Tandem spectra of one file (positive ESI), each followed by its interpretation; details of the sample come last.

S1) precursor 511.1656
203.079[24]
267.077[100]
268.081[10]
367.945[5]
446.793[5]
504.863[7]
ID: Best ion formula, uncertain: C20H32N4NaO6S2+. Class: Carboxylic acids and derivatives. Eluted at 29 s.

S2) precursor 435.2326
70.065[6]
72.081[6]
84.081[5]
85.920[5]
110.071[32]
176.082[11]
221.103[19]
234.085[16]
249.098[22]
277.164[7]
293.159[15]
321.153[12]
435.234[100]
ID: By mass alone: 110.071 C5H8N3+, 84.081 C5H10N+, 72.081 C4H10N+, 70.065 C4H8N+. Formula: undetermined. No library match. Eluted at 33 s.

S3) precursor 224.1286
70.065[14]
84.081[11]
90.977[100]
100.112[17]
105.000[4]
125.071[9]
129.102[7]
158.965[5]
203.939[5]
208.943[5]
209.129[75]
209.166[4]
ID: By mass alone: 129.102 C6H13N2O+, 100.112 C6H14N+, 84.081 C5H10N+, 70.065 C4H8N+. Formula: undetermined. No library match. Eluted at 70 s.

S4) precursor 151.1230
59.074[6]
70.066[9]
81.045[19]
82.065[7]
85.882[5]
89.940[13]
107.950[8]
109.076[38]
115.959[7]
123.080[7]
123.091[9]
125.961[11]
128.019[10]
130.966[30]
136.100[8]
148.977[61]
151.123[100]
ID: Precursor loses C2H4 to 123.091, C3H6 to 109.076. Composition C9H15N2+; not identified further. Another ion of the same compound would help confirm this. Eluted at 95 s.

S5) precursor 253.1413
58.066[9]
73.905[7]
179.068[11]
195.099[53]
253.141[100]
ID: Best ion formula, uncertain: C12H22NaO4+. Eluted at 114 s.

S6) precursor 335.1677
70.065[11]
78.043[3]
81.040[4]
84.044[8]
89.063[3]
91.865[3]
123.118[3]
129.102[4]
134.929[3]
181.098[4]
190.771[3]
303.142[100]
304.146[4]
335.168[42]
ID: Precursor loses CH4O to 303.142. By mass alone: 84.044 C4H6NO+, 70.065 C4H8N+. Formula: undetermined. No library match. Eluted at 125 s.

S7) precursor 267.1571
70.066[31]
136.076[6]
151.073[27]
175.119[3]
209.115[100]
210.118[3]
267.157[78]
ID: By mass alone: 70.066 C4H8N+. Formula: undetermined. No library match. Eluted at 158 s.

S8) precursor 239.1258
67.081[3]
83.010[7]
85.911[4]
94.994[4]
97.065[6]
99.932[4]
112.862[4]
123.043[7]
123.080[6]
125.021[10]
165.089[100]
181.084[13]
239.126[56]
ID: Fragment formulas: 181.084 C8H14NaO3+, 165.089 C8H14NaO2+, 125.021 C4H6NaO3+, 123.080 C8H11O+, 97.065 C6H9O+, 83.010 C2H4NaO2+. Ion C11H20NaO4+, likely [M+Na]+ of C11H20O4; structure open. Eluted at 197 s.

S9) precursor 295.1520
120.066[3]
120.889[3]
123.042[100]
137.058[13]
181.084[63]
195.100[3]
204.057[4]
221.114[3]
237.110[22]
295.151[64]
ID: Assigned ions: 237.110 C11H18NaO4+, 181.084 C8H14NaO3+, 137.058 C6H10NaO2+, 123.042 C5H8NaO2+. Best ion formula, uncertain: C14H24NaO5+. Eluted at 202 s.

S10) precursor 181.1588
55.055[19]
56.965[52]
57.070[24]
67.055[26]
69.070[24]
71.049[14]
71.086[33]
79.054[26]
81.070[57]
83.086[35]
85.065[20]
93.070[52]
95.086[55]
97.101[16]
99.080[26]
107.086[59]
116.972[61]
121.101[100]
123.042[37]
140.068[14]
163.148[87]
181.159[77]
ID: Precursor loses H2O to 163.148. Peaks explained: 163.148 C12H19+, 121.101 C9H13+, 107.086 C8H11+, 81.070 C6H9+. Ion C12H21O+, likely [M+H]+ of C12H20O; structure open. Eluted at 353 s.

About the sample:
Species: Pseudomonas psychrophila
MS platform: Q Exactive
Preparation in this study: Bacterial SPE extracts; C18 reversed-phase UHPLC, Thermo Q Exactive, positive polarity LC-MS/MS.
Sample: method: C18 RP, positive, Q Exactive
Dataset: Pseudomonas psychrophila strain JB418 W and M
